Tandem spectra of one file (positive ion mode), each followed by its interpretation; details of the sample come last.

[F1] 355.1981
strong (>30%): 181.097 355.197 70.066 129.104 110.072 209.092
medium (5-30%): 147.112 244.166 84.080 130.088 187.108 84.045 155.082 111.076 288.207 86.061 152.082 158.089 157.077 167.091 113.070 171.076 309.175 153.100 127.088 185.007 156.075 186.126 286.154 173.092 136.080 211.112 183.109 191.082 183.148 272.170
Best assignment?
[M+H]+ of C16H26N4O5; a weak lead is PyroGlu-Pro-Lys, NCCCCC(NC(=O)C1CCCN1C(=O)C1CCC(=O)N1)C(=O)O or something close to it. Observed at 22 s.
Peaks:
  70.066 = C4H8N+
  84.045 = C4H6NO+
  84.080 = C5H10N+
  110.072 = C5H8N3+
  113.070 = C5H9N2O+
  152.082 = C7H10N3O+
  155.082 = C7H11N2O2+
  157.077 = C10H9N2+
  167.091 = C6H15O5+
  171.076 = C7H11N2O3+
  173.092 = C7H13N2O3+
  181.097 = C9H13N2O2+
  183.109 = C4H15N4O4+
  187.108 = C8H15N2O3+
  191.082 = C10H11N2O2+
  209.092 = C10H13N2O3+
  244.166 = C11H22N3O3+
  355.197 = precursor
Candidates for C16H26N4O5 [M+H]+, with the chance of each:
  PyroGlu-Pro-Lys, NCCCCC(NC(=O)C1CCCN1C(=O)C1CCC(=O)N1)C(=O)O, p=0.16
  none of these, p=0.84

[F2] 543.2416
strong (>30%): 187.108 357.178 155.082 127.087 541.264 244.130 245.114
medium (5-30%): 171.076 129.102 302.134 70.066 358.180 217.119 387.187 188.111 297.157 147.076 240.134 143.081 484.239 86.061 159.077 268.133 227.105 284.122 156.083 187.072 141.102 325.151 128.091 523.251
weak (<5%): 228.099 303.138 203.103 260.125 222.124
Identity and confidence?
Likely formula C22H34N6O10 ([M+H]+, ion C22H35N6O10+). Observed at 26 s.
Peaks:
  70.066 = C4H8N+
  86.061 = C4H8NO+
  127.087 = C6H11N2O+
  129.102 = C6H13N2O+
  141.102 = C7H13N2O+
  143.081 = C6H11N2O2+
  147.076 = C5H11N2O3+
  155.082 = C7H11N2O2+
  159.077 = C6H11N2O3+
  171.076 = C7H11N2O3+
  187.072 = C7H11N2O4+
  187.108 = C8H15N2O3+
  203.103 = C8H15N2O4+
  222.124 = C11H16N3O2+
  227.105 = C11H11N6+
  228.099 = C9H14N3O4+
  240.134 = C11H18N3O3+
  244.130 = C10H18N3O4+
  260.125 = C10H18N3O5+
  297.157 = C13H21N4O4+
  302.134 = C12H20N3O6+
  325.151 = C14H21N4O5+
  357.178 = C15H25N4O6+
Candidates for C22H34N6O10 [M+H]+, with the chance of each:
  CC(NC(=O)C1CCCN1C(=O)CNC(=O)C1CC(O)CN1C(=O)C(CCC(=O)O)NC(=O)CN)C(=O)O (in silico), p=0.19
  none of these, p=0.81

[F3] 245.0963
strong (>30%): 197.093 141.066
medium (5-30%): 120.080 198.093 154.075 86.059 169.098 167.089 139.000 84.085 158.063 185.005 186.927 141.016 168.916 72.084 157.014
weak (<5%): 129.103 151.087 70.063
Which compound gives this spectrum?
Best ion formula, uncertain: C10H17N2O3S+. The call may need more than this one scan. Observed at 61 s.
Peaks:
  86.059 = C4H8NO+
  120.080 = C8H10N+
  129.103 = C6H13N2O+
  141.066 = C6H9N2O2+
  151.087 = C8H11N2O+
  158.063 = C7H12NOS+
  169.098 = C8H13N2O2+
  197.093 = C9H13N2O3+
Candidates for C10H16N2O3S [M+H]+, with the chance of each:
  CSCCC1NC(=O)C2CC(O)CN2C1=O, p=0.23
  CSCCC1N=C(O)C2CCC(O)N2C1=O (in silico), p=0.03
  none of these, p=0.74

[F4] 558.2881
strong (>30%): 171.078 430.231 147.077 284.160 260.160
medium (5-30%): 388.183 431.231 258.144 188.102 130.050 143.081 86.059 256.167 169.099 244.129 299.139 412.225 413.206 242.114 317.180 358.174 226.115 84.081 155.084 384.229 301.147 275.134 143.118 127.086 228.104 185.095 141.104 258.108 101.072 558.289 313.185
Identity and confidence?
Likely formula C23H39N7O9 ([M+H]+, ion C23H40N7O9+). Likely class: Carboxylic acids and derivatives. Observed at 62 s.
Peaks:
  84.081 = C5H10N+
  101.072 = C4H9N2O+
  130.050 = C5H8NO3+
  143.081 = C6H11N2O2+
  143.118 = C7H15N2O+
  147.077 = C5H11N2O3+
  226.115 = C5H16N5O5+
  242.114 = C10H16N3O4+
  244.129 = C10H18N3O4+
  256.167 = C12H22N3O3+
  258.144 = C9H18N6O3+•
  260.160 = C11H22N3O4+
  284.160 = C11H20N6O3+•
  299.139 = C17H19N2O3+
  301.147 = C7H21N6O7+
  317.180 = C8H25N6O7+
  388.183 = C15H26N5O7+
  430.231 = C18H32N5O7+
  558.289 = precursor

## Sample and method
Organism: Bifidobacterium longum subsp. infantis
Mass spectrometer: impact HD
Material: bacterial culture
Treatment: no compound mix (control)
Setting: anaerobic
Strain: ATCC 15697
Time: 48 h
Medium: diluted BHI
Extract: methanol-water (1:1)
Dataset: Human Gut Bacteria Pilot Biotransformation 48h
MassIVE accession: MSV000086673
